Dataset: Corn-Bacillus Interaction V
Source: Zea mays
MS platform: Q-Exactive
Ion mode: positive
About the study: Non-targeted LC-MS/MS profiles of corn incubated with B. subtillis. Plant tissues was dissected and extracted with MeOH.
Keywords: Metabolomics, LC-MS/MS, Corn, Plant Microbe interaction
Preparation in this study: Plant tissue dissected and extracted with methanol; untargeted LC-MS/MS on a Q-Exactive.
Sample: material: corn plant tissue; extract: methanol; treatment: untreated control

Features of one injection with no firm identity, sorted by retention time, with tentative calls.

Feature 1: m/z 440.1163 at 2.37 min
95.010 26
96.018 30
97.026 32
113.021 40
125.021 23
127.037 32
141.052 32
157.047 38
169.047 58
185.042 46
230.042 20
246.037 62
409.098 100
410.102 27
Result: Ion C17H23NNaO11+, likely [M+Na]+ of C17H23NO11; structure open. Estimated probability 0.78.
Chance of each structure for C17H23NO11 [M+Na]+: HDM2BOA-glucoside, COc1ccc2c(c1OC)OC(OC1OC(CO)C(O)C(O)C1O)C(=O)N2OC (44%); something else (56%)

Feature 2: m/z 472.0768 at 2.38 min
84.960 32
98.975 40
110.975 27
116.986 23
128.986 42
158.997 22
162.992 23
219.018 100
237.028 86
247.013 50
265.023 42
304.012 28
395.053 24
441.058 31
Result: Reads as metal adduct ion. Estimated probability 0.78.

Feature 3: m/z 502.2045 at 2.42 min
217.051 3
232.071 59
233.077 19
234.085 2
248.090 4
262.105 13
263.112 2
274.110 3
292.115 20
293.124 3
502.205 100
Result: Ion C24H33NNaO9+, likely [M+Na]+ of C24H33NO9; structure open. Estimated probability 0.79.
Chance of each structure for C24H33NO9 [M+Na]+: COc1cc(C(NCCO)C(CO)Oc2c(OC)cc(C=CCO)cc2OC)cc(OC)c1O (in silico) (20%); something else (80%)

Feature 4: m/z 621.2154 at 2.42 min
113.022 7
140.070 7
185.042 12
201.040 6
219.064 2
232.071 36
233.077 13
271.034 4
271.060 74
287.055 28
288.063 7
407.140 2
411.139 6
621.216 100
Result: [M+Na]+ of C28H38O14; a weak lead is COc1cc(C(O)C(COC2OC(CO)C(O)C(O)C2O)Oc2c(OC)cc(C=CCO)cc2OC)cc(OC)c1O or something close to it. Estimated probability 0.52.

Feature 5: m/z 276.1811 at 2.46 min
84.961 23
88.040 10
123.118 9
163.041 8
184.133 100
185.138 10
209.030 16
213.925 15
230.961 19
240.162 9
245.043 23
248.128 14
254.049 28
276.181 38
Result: Main product ions: 184.133 C10H18NO2+, 88.040 C3H6NO2+. Best ion formula, uncertain: C13H26NO5+. Some main peaks are unassigned, so the spectrum may be mixed.

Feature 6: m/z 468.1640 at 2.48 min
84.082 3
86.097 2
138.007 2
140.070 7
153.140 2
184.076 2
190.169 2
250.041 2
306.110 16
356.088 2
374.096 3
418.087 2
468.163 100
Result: Mass differences fit C6H10O5 to 306.110. Best ion formula, uncertain: C23H27NNaO8+. This scan alone may not settle the call. Estimated probability 0.85.

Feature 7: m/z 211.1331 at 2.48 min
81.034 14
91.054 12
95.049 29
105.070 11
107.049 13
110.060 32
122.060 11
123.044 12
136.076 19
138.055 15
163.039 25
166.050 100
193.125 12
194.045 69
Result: Best ion formula, uncertain: C12H19O3+. This scan alone may not settle the call. Some main peaks are unassigned, so the spectrum may be mixed.

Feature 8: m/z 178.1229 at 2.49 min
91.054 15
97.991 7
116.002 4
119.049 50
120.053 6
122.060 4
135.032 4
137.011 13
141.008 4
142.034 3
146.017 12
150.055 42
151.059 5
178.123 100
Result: Mass differences fit C3H9N to 119.049. Composition C11H16NO+; not identified further.

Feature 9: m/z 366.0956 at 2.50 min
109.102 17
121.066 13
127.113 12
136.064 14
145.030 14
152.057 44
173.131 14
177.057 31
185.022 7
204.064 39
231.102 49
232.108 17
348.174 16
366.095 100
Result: Best ion formula, uncertain: C18H17NNaO6+. This scan alone may not settle the call.

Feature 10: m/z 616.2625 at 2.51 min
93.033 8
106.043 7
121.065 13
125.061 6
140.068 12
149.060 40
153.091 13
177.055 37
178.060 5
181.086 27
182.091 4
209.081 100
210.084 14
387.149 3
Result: [M+NH4]+ of C28H38O14; a weak lead is COc1cc(C(O)C(COC2OC(CO)C(O)C(O)C2O)Oc2c(OC)cc(C=CCO)cc2OC)cc(OC)c1O or something close to it. Estimated probability 0.52.
Chance of each structure for C28H38O14 [M+NH4]+: COc1cc(C(O)C(COC2OC(CO)C(O)C(O)C2O)Oc2c(OC)cc(C=CCO)cc2OC)cc(OC)c1O (7%); COc1cc(C=CCO)cc(OC)c1OC(CO)C(O)c1cc(OC)c(OC2OC(CO)C(O)C(O)C2O)c(OC)c1 (4%); COc1cc(C(O)C(COC2C(O)OC(CO)C(O)C2O)Oc2c(OC)cc(C=CCO)cc2OC)cc(OC)c1O (3%); something else (86%)

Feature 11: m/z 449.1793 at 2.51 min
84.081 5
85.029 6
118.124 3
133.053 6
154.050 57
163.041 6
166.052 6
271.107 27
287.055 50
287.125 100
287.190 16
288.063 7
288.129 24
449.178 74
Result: Mass differences fit C6H10O5 to 287.125. Composition C21H30NaO9+; not identified further. This scan alone may not settle the call.

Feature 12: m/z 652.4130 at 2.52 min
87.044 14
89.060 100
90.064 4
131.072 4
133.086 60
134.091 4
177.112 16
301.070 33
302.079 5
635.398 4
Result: [M+NH4]+ of C28H58O15, probably HO-PEG14-OH, OCCOCCOCCOCCOCCOCCOCCOCCOCCOCCOCCOCCOCCOCCO. Likely class: Organooxygen compounds. Estimated probability 0.83.
Chance of each structure for C28H58O15 [M+NH4]+: HO-PEG14-OH, OCCOCCOCCOCCOCCOCCOCCOCCOCCOCCOCCOCCOCCOCCO (83%); something else (17%)

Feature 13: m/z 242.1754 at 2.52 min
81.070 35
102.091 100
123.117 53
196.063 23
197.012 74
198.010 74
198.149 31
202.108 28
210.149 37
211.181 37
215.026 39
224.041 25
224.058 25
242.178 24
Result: Mass differences fit CH4O to 210.149. Fragment formulas: 210.149 C12H20NO2+, 198.149 C11H20NO2+, 123.117 C9H15+, 81.070 C6H9+. Best ion formula, uncertain: C13H24NO3+. Some main peaks are unassigned, so the spectrum may be mixed.

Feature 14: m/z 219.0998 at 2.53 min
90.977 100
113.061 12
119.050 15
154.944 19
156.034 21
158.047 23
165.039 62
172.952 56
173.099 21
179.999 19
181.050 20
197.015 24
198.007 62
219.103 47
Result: Composition C11H16NaO3+; not identified further. This ion alone may not settle the call. Some main peaks are unassigned, so the spectrum may be mixed.

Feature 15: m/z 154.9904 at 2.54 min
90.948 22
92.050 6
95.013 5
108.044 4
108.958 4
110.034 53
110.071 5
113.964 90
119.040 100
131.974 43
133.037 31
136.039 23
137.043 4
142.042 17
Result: Reads as inorganic or metal-containing ion. This scan alone may not settle the call. Estimated probability 0.78.
